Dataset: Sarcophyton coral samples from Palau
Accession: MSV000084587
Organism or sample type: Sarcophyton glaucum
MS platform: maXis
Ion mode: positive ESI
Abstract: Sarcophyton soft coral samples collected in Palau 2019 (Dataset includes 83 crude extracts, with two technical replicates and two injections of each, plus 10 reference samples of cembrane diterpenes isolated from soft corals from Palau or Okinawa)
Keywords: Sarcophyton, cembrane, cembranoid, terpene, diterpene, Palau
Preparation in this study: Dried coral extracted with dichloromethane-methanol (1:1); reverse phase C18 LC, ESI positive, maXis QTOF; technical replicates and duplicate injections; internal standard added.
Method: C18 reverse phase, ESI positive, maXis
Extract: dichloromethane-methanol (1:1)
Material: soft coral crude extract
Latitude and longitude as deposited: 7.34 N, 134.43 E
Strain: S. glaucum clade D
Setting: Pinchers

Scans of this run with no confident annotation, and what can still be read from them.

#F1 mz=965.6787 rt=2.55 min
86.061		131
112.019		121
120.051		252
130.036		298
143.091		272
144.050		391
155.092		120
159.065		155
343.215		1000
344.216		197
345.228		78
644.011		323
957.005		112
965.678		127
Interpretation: Small ions: 159.065 C7H11O4+, 155.092 C6H11N4O+.

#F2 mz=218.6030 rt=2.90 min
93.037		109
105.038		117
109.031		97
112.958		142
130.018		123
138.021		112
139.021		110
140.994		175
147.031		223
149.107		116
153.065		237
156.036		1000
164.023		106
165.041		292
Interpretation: Not annotated.

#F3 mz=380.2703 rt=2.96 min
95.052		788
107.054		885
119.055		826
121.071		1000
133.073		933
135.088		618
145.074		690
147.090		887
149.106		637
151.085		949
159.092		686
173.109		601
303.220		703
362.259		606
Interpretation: Losses from the precursor: H2O to 362.259.

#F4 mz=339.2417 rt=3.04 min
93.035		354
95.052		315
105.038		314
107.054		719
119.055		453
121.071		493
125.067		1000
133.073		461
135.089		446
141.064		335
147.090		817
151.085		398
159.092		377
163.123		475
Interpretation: Small ions: 163.123 C10H15N2+.

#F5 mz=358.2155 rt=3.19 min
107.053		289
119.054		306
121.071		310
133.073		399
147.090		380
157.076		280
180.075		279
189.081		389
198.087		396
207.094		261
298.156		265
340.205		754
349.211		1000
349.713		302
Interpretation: Losses from the precursor: H2O to 340.205. Small ions: 157.076 C10H9N2+.

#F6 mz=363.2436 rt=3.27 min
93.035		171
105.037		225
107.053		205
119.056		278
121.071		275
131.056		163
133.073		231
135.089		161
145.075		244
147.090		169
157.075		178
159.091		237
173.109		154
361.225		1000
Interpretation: Unassigned.

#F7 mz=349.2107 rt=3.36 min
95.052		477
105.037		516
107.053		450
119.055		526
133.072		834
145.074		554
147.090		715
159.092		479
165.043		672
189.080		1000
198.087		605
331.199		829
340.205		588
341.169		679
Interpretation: Losses from the precursor: H2O to 331.199.

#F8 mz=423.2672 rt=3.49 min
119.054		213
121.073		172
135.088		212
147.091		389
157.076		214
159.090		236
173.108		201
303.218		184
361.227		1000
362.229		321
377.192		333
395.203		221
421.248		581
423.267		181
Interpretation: Small ions: 157.076 C10H9N2+.

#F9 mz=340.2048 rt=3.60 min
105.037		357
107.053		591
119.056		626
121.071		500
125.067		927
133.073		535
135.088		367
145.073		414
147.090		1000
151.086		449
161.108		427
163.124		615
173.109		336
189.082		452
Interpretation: No annotation.

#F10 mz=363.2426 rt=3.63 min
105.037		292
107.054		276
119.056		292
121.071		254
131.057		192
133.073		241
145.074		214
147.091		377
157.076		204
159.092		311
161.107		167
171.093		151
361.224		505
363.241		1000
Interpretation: Small ions: 157.076 C10H9N2+.

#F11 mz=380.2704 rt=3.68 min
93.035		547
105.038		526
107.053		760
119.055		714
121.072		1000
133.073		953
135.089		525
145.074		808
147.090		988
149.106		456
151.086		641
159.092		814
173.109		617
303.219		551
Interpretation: Small ions: 151.086 C8H11N2O+.

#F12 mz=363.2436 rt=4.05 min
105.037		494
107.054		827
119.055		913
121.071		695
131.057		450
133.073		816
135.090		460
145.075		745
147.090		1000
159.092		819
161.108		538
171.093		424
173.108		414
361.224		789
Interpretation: Not annotated.

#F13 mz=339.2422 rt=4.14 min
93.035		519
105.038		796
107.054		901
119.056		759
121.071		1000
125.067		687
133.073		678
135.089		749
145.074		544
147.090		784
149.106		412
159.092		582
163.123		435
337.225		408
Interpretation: Small ions: 163.123 C10H15N2+.

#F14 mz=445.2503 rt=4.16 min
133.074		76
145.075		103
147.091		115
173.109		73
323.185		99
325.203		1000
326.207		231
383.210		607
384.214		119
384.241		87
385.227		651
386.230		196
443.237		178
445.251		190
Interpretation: Unknown.

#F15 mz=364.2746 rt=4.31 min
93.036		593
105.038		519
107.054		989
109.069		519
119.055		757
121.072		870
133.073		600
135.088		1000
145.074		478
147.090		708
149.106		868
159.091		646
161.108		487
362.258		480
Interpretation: Unassigned.

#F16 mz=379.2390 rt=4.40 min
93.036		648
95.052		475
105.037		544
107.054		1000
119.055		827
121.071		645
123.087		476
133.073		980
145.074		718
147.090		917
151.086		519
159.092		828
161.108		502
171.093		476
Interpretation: No annotation.

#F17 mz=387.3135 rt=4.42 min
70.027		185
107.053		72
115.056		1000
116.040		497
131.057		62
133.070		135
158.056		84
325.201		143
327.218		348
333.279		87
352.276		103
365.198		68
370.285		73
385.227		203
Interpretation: Losses from the precursor: H2O + NH3 to 352.276.

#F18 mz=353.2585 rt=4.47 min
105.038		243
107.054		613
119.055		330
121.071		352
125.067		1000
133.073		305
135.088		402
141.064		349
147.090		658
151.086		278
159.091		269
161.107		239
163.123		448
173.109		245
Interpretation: Small ions: 163.123 C10H15N2+.

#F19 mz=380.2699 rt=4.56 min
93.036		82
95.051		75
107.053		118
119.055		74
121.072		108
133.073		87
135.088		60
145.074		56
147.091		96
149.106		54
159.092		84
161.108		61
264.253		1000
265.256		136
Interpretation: Unassigned.

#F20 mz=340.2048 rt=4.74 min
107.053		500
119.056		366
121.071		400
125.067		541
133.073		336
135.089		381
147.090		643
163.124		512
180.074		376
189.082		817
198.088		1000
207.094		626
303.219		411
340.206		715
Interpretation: Unassigned.

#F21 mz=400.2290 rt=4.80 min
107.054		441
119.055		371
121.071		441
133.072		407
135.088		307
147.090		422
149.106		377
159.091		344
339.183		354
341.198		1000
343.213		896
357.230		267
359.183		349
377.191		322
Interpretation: Unknown.

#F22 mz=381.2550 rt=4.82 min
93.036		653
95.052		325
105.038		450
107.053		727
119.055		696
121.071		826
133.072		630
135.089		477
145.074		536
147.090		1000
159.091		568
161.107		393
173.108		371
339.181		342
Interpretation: No annotation.

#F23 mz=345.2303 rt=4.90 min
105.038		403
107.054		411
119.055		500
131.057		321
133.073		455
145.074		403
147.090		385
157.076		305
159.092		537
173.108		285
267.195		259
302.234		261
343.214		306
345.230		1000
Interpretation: Small ions: 157.076 C10H9N2+.

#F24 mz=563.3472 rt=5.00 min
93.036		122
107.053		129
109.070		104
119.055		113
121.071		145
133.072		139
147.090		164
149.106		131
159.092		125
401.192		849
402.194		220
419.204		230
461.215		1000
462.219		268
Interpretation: No annotation.

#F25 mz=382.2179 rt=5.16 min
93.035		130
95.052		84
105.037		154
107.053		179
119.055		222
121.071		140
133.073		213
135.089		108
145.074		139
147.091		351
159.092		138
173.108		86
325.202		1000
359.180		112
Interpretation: Unassigned.

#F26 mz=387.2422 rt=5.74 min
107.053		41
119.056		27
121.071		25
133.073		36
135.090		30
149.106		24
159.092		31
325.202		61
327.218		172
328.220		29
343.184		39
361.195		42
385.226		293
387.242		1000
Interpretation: No annotation.

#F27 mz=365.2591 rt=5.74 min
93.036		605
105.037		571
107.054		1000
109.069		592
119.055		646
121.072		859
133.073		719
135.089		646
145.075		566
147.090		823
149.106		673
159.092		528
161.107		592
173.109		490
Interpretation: No confident match or formula.

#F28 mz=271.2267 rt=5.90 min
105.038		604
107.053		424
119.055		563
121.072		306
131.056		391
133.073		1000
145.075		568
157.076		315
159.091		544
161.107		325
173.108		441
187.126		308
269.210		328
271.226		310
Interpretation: Unassigned.

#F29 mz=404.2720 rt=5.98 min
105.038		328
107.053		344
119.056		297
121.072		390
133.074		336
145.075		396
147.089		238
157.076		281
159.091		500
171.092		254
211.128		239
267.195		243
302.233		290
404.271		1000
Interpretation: Small ions: 157.076 C10H9N2+.
